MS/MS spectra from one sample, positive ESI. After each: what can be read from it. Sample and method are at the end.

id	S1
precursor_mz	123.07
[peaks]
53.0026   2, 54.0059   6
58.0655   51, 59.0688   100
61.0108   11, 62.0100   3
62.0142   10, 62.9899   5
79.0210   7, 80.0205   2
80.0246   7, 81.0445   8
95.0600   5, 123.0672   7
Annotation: Fragments with one fitting formula: 58.0655 C3H8N+. RT = 560 s

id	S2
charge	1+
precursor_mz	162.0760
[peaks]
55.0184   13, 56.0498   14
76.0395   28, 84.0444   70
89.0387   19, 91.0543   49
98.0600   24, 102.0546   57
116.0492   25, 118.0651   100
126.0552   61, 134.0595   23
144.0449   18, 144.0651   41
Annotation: Fragments with one fitting formula: 144.0651 C6H10NO3+, 102.0546 C4H8NO2+, 98.0600 C5H8NO+, 84.0444 C4H6NO+, 76.0395 C2H6NO2+, 56.0498 C3H6N+, 55.0184 C3H3O+. RT = 562 s

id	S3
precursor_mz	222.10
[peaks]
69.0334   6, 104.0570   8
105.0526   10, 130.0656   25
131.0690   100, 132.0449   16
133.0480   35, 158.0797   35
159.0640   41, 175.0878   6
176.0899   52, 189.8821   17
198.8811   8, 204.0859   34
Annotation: Fragments with one fitting formula: 130.0656 C9H8N+, 69.0334 C4H5O+. RT = 562 s

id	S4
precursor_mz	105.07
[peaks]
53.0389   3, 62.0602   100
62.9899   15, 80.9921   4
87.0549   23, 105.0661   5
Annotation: Unknown. RT = 565 s

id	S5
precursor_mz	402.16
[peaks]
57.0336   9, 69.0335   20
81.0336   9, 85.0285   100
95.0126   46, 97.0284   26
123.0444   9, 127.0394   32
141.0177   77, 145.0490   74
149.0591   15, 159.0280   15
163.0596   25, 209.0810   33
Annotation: Fragments with one fitting formula: 127.0394 C6H7O3+, 123.0444 C7H7O2+, 97.0284 C5H5O2+, 95.0126 C5H3O2+, 85.0285 C4H5O2+, 81.0336 C5H5O+, 69.0335 C4H5O+, 57.0336 C3H5O+. RT = 566 s

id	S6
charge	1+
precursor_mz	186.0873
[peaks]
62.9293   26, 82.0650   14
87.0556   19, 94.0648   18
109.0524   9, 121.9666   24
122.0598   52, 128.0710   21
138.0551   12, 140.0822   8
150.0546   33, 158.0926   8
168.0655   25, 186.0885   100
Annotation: Fragments with one fitting formula: 158.0926 C6H12N3O2+, 140.0822 C6H10N3O+, 138.0551 C7H8NO2+, 128.0710 C6H10NO2+, 122.0598 C7H8NO+, 94.0648 C6H8N+, 87.0556 C3H7N2O+, 82.0650 C5H8N+. RT = 567 s

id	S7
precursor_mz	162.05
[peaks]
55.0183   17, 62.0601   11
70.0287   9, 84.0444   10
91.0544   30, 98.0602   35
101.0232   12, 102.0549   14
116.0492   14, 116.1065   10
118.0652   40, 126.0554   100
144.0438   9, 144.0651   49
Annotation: Fragments with one fitting formula: 91.0544 C7H7+, 84.0444 C4H6NO+, 62.0601 C2H8NO+. RT = 568 s

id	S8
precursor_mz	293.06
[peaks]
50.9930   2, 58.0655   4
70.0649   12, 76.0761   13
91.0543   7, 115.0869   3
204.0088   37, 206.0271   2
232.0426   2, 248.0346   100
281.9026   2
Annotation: Fragments with one fitting formula: 91.0543 C7H7+, 76.0761 C3H10NO+, 70.0649 C4H8N+. RT = 569 s

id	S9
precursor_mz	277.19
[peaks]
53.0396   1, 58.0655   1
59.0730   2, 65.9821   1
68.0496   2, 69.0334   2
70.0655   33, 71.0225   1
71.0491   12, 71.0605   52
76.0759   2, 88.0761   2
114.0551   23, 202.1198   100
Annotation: Fragments with one fitting formula: 114.0551 C5H8NO2+, 71.0605 C3H7N2+, 71.0491 C4H7O+, 70.0655 C4H8N+. RT = 570 s

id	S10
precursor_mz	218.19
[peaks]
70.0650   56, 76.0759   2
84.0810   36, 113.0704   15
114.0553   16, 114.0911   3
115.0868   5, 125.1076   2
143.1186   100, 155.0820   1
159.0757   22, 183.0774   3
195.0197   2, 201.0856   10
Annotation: Fragments with one fitting formula: 84.0810 C5H10N+, 70.0650 C4H8N+. RT = 574 s

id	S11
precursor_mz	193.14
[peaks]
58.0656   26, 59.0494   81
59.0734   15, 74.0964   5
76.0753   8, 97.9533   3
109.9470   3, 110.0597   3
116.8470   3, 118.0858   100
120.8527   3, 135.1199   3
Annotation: Fragments with one fitting formula: 118.0858 C5H12NO2+. RT = 575 s

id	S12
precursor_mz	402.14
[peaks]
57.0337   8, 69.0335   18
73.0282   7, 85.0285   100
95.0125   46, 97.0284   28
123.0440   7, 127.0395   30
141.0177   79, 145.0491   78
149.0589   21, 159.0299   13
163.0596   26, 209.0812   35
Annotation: Fragments with one fitting formula: 127.0395 C6H7O3+, 123.0440 C7H7O2+, 97.0284 C5H5O2+, 95.0125 C5H3O2+, 85.0285 C4H5O2+, 73.0282 C3H5O2+, 69.0335 C4H5O+, 57.0337 C3H5O+. RT = 576 s

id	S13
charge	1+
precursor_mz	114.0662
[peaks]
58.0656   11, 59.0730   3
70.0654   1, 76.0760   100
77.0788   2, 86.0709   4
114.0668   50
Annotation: Fragments with one fitting formula: 58.0656 C3H8N+. RT = 576 s

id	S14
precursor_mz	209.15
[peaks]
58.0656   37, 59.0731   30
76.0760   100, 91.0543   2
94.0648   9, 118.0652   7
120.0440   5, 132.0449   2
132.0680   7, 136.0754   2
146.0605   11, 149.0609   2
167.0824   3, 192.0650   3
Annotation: Fragments with one fitting formula: 76.0760 C3H10NO+, 58.0656 C3H8N+. RT = 577 s

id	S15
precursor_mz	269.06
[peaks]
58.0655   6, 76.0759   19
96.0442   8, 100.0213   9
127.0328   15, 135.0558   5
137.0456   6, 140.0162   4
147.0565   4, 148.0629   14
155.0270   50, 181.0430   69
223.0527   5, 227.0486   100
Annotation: Fragments with one fitting formula: 96.0442 C5H6NO+, 58.0655 C3H8N+. RT = 577 s

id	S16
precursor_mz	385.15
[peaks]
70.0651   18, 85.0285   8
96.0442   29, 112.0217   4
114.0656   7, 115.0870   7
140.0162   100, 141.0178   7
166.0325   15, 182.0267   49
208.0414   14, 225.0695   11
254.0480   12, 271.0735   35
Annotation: Fragments with one fitting formula: 115.0870 C5H11N2O+, 96.0442 C5H6NO+, 85.0285 C4H5O2+, 70.0651 C4H8N+. RT = 578 s

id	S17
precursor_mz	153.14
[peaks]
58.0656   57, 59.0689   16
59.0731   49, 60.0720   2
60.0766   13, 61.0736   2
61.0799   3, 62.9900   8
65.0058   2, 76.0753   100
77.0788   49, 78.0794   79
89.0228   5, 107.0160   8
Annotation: Fragments with one fitting formula: 58.0656 C3H8N+. RT = 578 s

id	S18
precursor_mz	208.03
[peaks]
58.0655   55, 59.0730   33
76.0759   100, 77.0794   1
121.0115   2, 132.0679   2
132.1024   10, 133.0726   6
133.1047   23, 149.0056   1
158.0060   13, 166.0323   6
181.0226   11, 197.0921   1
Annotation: Unassigned. RT = 579 s

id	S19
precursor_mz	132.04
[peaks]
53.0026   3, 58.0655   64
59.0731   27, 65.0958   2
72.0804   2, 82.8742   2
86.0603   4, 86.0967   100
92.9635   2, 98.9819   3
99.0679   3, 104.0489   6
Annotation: No confident match or formula. RT = 579 s

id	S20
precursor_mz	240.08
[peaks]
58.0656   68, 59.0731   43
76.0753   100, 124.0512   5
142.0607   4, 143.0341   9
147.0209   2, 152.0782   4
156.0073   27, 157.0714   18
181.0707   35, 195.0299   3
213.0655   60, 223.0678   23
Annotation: Fragments with one fitting formula: 76.0753 C3H10NO+, 58.0656 C3H8N+. RT = 579 s

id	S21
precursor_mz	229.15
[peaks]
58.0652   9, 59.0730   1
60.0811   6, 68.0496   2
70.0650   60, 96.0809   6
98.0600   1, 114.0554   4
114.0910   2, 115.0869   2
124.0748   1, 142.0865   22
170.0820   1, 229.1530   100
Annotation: Fragments with one fitting formula: 96.0809 C6H10N+, 70.0650 C4H8N+, 60.0811 C3H10N+, 58.0652 C3H8N+. RT = 581 s

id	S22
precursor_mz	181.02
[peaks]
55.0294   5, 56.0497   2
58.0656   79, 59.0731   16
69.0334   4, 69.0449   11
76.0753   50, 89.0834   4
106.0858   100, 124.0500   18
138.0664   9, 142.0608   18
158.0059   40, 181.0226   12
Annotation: No confident match or formula. RT = 582 s

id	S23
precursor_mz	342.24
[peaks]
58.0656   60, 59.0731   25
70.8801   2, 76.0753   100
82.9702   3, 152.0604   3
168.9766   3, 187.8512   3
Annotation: Fragments with one fitting formula: 76.0753 C3H10NO+, 58.0656 C3H8N+. RT = 582 s

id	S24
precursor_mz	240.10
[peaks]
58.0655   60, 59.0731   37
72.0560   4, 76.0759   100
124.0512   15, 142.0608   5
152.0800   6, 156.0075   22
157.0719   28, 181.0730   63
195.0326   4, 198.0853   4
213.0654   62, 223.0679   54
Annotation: Fragments with one fitting formula: 76.0759 C3H10NO+, 58.0655 C3H8N+. RT = 583 s

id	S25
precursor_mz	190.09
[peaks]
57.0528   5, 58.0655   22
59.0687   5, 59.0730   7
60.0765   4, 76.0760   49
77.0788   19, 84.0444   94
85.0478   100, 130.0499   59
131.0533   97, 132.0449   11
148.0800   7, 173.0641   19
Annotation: Ion formula C7H13N2O4+; adduct and structure open. The selected precursor is its M+1 isotope peak. RT = 583 s

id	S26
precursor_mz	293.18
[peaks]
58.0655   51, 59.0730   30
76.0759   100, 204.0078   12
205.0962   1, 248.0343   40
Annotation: Fragments with one fitting formula: 76.0759 C3H10NO+, 58.0655 C3H8N+. RT = 585 s

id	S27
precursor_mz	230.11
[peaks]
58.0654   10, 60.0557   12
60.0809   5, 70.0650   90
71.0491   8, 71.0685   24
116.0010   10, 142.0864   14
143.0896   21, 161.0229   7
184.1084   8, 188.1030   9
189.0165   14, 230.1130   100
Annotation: Fragments with one fitting formula: 71.0491 C4H7O+, 70.0650 C4H8N+, 60.0809 C3H10N+, 58.0654 C3H8N+. RT = 585 s

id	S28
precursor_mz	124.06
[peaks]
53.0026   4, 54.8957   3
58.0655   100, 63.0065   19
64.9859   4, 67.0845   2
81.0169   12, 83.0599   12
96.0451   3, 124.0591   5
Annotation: Fragments with one fitting formula: 58.0655 C3H8N+. RT = 586 s

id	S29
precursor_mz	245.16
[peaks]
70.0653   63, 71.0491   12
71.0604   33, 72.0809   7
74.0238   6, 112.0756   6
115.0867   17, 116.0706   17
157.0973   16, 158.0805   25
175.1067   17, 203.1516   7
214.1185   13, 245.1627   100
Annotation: Fragments with one fitting formula: 157.0973 C7H13N2O2+, 116.0706 C5H10NO2+, 115.0867 C5H11N2O+, 112.0756 C6H10NO+, 74.0238 C2H4NO2+, 72.0809 C4H10N+, 71.0604 C3H7N2+, 70.0653 C4H8N+. RT = 586 s

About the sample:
Sample origin: Homo sapiens
Mass spectrometer: Q Exactive
Smoking: Smoker
Clinical group: resistant hypertension patients
Method: pHILIC, Q Exactive, positive mode MS/MS
Material: urine
Extract: chloroform/methanol/water (1:3:1)
Title: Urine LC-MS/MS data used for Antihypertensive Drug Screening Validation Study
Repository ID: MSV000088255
